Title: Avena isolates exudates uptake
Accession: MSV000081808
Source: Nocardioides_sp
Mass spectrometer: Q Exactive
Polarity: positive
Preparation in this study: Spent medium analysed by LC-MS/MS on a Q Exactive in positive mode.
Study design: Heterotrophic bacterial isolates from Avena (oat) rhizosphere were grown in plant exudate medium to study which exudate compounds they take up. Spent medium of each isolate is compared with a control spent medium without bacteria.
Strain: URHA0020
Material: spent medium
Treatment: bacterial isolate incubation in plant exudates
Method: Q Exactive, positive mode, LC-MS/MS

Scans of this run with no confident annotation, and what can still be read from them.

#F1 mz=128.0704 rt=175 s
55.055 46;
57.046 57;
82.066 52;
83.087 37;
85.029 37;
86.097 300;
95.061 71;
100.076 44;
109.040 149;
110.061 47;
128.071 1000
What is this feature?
Low-mass fragments fit 85.029 C4H5O2+, 82.066 C5H8N+, 57.046 C2H5N2+, 55.055 C4H7+. Formula: undetermined. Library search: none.

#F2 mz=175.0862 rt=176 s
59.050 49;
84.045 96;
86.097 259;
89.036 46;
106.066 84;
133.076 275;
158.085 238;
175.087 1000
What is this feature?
Low-mass fragments fit 133.076 C8H9N2+, 106.066 C7H8N+, 84.045 C4H6NO+, 59.050 C3H7O+. Often a marker: 84.045 (glutamate or glutamine fragment); isomers are possible. Formula: undetermined. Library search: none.

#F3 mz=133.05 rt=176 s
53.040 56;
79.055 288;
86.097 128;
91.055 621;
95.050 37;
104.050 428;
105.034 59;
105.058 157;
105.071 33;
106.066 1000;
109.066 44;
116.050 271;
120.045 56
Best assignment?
Low-mass fragments fit 79.055 C6H7+, 53.040 C4H5+. Formula: undetermined. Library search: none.

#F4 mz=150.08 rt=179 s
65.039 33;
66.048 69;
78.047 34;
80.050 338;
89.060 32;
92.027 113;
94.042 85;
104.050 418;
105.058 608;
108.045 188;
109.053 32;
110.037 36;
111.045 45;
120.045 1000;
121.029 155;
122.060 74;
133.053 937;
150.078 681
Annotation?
Low-mass fragments fit 104.050 C7H6N+, 80.050 C5H6N+. Formula: undetermined. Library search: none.

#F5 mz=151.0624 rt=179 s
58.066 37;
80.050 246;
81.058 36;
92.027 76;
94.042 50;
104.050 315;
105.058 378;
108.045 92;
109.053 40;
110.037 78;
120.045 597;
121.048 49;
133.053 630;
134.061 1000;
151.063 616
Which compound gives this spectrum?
Low-mass fragments fit 104.050 C7H6N+, 80.050 C5H6N+. Formula: undetermined. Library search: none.

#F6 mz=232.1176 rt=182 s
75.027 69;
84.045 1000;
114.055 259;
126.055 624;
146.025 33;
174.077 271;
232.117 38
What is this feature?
Low-mass fragments fit 114.055 C5H8NO2+, 84.045 C4H6NO+. Often a marker: 84.045 (glutamate or glutamine fragment); isomers are possible. Formula: undetermined. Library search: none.

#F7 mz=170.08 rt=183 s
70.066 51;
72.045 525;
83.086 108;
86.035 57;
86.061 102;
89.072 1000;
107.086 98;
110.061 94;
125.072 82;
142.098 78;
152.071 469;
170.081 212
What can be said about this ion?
Low-mass fragments fit 89.072 C3H9N2O+, 86.061 C4H8NO+, 83.086 C6H11+, 72.045 C3H6NO+, 70.066 C4H8N+. Formula: undetermined. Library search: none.

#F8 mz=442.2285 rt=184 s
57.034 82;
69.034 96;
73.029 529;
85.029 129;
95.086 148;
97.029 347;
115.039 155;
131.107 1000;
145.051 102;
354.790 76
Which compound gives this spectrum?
Low-mass fragments fit 115.039 C5H7O3+, 95.086 C7H11+, 85.029 C4H5O2+, 73.029 C3H5O2+, 57.034 C3H5O+. Formula: undetermined. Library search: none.

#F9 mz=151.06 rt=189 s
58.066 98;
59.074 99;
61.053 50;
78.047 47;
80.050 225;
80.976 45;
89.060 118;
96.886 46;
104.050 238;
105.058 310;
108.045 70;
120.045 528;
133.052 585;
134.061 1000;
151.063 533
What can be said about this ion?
Low-mass fragments fit 89.060 C4H9O2+, 58.066 C3H8N+. Formula: undetermined. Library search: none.

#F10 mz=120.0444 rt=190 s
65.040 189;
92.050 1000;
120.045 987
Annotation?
Low-mass fragments fit 92.050 C6H6N+, 65.040 C5H5+. Formula: undetermined. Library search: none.

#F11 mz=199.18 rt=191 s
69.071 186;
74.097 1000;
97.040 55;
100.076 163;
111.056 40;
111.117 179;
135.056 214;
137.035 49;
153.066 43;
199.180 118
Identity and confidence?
Low-mass fragments fit 111.117 C8H15+, 74.097 C4H12N+, 69.071 C5H9+. Formula: undetermined. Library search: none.

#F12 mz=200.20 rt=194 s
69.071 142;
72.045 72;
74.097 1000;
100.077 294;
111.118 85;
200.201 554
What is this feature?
Low-mass fragments fit 111.118 C8H15+, 74.097 C4H12N+, 72.045 C3H6NO+, 69.071 C5H9+. Formula: undetermined. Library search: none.

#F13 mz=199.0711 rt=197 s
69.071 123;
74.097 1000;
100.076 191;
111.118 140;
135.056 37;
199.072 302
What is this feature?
Low-mass fragments fit 74.097 C4H12N+, 69.071 C5H9+. Formula: undetermined. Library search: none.

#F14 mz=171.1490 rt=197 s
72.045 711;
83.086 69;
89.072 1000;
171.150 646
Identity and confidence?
Low-mass fragments fit 89.072 C3H9N2O+, 83.086 C6H11+, 72.045 C3H6NO+. Formula: undetermined. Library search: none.

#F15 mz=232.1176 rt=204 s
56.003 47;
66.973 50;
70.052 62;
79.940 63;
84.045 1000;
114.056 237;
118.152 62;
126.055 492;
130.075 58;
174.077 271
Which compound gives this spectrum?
Low-mass fragments fit 114.056 C5H8NO2+, 84.045 C4H6NO+. Often a marker: 84.045 (glutamate or glutamine fragment); isomers are possible. Formula: undetermined. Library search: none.

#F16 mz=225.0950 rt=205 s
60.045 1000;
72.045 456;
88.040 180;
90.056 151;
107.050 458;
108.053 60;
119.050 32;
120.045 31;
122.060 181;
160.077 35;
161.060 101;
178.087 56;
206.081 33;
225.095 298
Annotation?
Ion formula C11H14NO4+; adduct and structure open. What was isolated is the M+1 isotope of that ion. Estimated probability 0.98.

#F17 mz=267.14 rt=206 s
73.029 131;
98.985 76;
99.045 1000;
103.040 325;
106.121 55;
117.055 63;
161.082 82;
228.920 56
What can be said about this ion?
Low-mass fragments fit 117.055 C5H9O3+, 103.040 C4H7O3+, 73.029 C3H5O2+. Formula: undetermined. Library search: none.

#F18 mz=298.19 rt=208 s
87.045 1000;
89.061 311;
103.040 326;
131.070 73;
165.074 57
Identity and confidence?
Low-mass fragments fit 89.061 C4H9O2+, 87.045 C4H7O2+. Often a marker: 89.061 (polyethylene glycol unit); isomers are possible. Formula: undetermined. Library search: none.

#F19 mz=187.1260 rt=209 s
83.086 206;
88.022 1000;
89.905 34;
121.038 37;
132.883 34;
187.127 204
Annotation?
Low-mass fragments fit 83.086 C6H11+. Formula: undetermined. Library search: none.

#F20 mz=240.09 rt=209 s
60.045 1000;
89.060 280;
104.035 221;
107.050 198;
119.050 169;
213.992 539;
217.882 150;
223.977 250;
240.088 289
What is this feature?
Low-mass fragments fit 104.035 C3H6NO3+, 89.060 C4H9O2+, 60.045 C2H6NO+. Often a marker: 89.060 (polyethylene glycol unit); isomers are possible. Formula: undetermined. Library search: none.

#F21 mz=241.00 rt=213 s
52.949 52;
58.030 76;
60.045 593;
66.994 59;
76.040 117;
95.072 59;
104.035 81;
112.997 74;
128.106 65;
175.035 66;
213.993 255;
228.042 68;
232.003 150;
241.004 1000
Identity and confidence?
Formula: undetermined. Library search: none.

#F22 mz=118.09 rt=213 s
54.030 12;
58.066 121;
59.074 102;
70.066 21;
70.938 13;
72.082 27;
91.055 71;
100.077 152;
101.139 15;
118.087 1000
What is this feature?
Formula: undetermined. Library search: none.

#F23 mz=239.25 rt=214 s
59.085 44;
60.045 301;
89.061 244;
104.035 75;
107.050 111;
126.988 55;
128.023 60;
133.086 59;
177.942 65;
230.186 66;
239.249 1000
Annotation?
Formula: undetermined. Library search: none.

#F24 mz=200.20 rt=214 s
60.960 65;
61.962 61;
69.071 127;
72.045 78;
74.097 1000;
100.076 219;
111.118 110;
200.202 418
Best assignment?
Low-mass fragments fit 111.118 C8H15+, 74.097 C4H12N+, 72.045 C3H6NO+, 69.071 C5H9+. Formula: undetermined. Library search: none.

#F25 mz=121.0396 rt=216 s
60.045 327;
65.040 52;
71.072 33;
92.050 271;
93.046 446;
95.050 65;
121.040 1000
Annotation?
Low-mass fragments fit 65.040 C5H5+, 60.045 C2H6NO+. Formula: undetermined. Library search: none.
